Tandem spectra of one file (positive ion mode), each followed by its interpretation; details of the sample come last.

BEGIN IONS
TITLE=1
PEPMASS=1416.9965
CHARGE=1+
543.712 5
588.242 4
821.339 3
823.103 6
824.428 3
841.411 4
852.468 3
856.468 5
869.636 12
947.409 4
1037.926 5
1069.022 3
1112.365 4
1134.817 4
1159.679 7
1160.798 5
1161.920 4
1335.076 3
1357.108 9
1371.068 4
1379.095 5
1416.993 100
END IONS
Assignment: Best ion formula, uncertain: C77H144NO17P2+. This scan alone may not settle the call. RT 24.8 min.

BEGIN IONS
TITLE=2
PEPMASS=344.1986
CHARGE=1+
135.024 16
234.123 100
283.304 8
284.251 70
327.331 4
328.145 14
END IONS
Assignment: Best ion formula, uncertain: C19H26N3O3+. Another ion of the same compound would help confirm this. RT 3.1 min.

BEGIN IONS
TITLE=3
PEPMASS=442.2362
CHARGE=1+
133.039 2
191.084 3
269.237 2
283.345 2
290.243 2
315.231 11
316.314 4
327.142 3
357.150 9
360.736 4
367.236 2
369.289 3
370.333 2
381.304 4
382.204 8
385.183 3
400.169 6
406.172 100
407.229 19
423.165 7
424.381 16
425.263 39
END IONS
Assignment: Best ion formula, uncertain: C24H32N3O5+. Another ion of the same compound would help confirm this. Much of the strong signal is not assigned to this ion. RT 3.4 min.

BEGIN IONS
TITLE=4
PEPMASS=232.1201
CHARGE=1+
116.053 34 C5H10NS+
172.116 100 C9H18NS+ loss of C2H4S
232.120 55 C11H22NS2+ (precursor)
END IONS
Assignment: Best ion formula, uncertain: C11H22NS2+. RT 3.0 min.

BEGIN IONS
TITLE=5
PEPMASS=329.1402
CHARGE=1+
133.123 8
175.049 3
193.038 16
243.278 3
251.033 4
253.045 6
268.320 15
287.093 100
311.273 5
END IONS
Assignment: Neutral losses: C3H6 to 287.093. Fragments with one fitting formula: 133.123 C7H17O2+. RT 2.9 min.

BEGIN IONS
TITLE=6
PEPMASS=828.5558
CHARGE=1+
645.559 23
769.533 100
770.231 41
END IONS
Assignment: Ion formula C46H80NNaO8P+; adduct and structure open. This scan alone may not settle the call. RT 18.4 min.

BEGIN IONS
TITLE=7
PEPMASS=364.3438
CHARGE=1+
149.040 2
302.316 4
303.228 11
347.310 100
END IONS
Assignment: Best ion formula, uncertain: C20H46NO4+. Another ion of the same compound would help confirm this. Much of the strong signal is not assigned to this ion. RT 6.8 min.

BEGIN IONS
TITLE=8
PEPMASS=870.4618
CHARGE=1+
107.050 7 C7H7O+
133.065 13 C9H9O+
135.081 100 C9H11O+
173.097 15 C12H13O+
191.108 8 C12H15O2+
268.259 2
285.150 37 C18H21O3+
325.182 48 C21H25O3+
419.227 5
457.244 2
569.291 23 C36H41O6+
609.325 17 C39H45O6+
741.377 4
853.442 5
END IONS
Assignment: Likely formula C54H60O9 ([M+NH4]+, ion C54H64NO9+). Class: Benzene and substituted derivatives. RT 7.5 min.
Candidates for C54H60O9 [M+NH4]+, with the chance of each: 16% CC1(C)c2ccc(cc2)OCC(O)COc2ccc(cc2)C(C)(C)c2ccc(cc2)OCC(O)COc2ccc(cc2)C(C)(C)c2ccc(cc2)OCC(O)COc2ccc1cc2; 6% CC(C)(c1ccc(O)cc1)c1ccc(OCC(O)COc2ccc(C(C)(C)c3ccc(OCC(O)COc4ccc(C(C)(C)c5ccc(OCC6CO6)cc5)cc4)cc3)cc2)cc1 (in silico); 3% C=C(C)c1ccccc1OCC(O)COc1ccc(C(C)(C)c2ccc(OCC(O)COc3ccc(C(C)(C)c4ccc(OCC(O)COc5ccccc5)cc4)cc3)cc2)cc1 (in silico); 75% not listed

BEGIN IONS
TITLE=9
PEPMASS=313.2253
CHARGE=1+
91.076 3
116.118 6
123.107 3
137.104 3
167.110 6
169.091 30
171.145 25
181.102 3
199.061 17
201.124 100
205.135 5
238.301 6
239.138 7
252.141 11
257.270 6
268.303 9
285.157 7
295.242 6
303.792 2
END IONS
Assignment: Fragments with one fitting formula: 116.118 C5H14N3+. Formula candidates: C15H29N4O3+, score 0.27. RT 2.8 min.

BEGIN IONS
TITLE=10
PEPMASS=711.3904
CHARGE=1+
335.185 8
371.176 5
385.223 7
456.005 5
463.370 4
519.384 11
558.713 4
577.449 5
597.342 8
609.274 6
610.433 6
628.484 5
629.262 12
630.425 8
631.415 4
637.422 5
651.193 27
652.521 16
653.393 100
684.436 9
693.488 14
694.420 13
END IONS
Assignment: Best ion formula, uncertain: C42H56NaO8+. Much of the strong signal is not assigned to this ion. RT 4.0 min.

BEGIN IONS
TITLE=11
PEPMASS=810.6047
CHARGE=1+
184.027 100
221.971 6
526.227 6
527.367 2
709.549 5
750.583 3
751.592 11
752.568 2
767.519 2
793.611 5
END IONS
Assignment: Best ion formula, uncertain: C46H85NO8P+. This scan alone may not settle the call. RT 20.2 min.

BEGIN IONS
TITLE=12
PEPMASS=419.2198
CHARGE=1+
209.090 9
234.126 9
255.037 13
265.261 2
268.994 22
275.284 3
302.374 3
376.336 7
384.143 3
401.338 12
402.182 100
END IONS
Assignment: Best ion formula, uncertain: C22H31N2O6+. Another ion of the same compound would help confirm this. RT 2.8 min.

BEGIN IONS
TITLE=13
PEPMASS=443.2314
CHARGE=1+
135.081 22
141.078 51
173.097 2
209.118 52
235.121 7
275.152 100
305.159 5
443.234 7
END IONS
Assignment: Formula candidates: C23H31N4O5+, score 0.83. Top candidate: [M+H]+ of C23H30N4O5. Assuming C23H31N4O5+: main product ions: 275.152 C14H19N4O2+, 235.121 C11H15N4O2+, 209.118 C12H17O3+, 141.078 C5H9N4O+, 135.081 C9H11O+. RT 2.3 min.

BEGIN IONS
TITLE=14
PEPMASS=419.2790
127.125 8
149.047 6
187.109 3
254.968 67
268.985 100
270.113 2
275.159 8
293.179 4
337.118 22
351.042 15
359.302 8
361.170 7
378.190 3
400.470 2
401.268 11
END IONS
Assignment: Neutral losses: H2O to 401.268. Fragments with one fitting formula: 149.047 C6H5N4O+. RT 32.4 min.

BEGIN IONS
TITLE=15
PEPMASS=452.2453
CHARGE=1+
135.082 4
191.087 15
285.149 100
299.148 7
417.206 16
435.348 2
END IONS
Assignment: Best ion formula, uncertain: C27H34NO5+. RT 5.2 min.

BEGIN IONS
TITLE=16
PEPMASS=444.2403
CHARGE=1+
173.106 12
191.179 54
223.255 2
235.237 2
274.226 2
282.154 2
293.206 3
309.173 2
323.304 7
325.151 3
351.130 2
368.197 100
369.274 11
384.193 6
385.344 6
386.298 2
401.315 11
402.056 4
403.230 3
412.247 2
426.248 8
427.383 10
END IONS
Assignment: Best ion formula, uncertain: C25H34NO6+. This scan alone may not settle the call. RT 4.5 min.

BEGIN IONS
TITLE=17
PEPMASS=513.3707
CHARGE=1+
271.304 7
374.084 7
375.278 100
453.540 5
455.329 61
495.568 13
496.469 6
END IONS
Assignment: Formula candidates: C31H49N2O4+, score 0.29. RT 7.1 min.

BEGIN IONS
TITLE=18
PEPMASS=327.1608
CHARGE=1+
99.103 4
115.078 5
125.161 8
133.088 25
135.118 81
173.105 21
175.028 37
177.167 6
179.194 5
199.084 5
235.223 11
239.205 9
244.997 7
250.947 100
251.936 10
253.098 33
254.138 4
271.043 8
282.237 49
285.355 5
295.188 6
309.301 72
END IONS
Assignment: Best ion formula, uncertain: C20H23O4+. This scan alone may not settle the call. Much of the strong signal is not assigned to this ion. RT 3.7 min.

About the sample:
Organism: Homo sapiens
Acquired on: LTQ Orbitrap Velos
Time: 48 h
Treatment: viral protein NSP11 plasmid
Strain: HEK293T
Material: cells
Dataset: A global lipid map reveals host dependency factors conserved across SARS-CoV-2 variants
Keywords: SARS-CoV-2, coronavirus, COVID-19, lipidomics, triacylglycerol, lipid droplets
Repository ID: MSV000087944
